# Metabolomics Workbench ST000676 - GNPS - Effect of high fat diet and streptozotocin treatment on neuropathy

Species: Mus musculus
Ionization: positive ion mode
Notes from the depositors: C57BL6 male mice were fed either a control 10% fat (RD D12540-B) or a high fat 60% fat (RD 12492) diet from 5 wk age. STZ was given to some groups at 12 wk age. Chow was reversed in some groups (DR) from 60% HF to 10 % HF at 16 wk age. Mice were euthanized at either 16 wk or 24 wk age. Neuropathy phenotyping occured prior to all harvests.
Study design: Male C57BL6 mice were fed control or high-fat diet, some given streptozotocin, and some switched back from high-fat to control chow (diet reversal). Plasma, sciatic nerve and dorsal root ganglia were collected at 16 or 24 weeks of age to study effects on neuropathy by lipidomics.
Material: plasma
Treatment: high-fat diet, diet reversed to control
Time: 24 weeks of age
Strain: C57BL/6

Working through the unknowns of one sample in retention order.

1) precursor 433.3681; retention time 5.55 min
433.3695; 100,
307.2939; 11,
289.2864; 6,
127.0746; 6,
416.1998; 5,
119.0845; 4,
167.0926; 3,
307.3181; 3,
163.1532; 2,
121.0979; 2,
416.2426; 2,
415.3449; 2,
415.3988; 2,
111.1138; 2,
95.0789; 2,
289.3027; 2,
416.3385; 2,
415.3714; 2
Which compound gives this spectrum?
Mass differences fit NH3 to 416.3385.

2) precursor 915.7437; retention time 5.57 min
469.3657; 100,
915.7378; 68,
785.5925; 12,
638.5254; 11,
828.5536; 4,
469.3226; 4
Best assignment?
Ion formula probably C58H100NaO6+. This scan alone may not settle the call.

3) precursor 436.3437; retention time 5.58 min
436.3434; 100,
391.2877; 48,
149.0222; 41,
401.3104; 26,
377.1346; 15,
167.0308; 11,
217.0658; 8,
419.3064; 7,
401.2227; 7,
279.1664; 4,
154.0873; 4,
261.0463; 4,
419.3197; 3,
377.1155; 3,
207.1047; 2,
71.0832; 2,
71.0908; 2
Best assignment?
Ion formula probably C26H46NO4+.
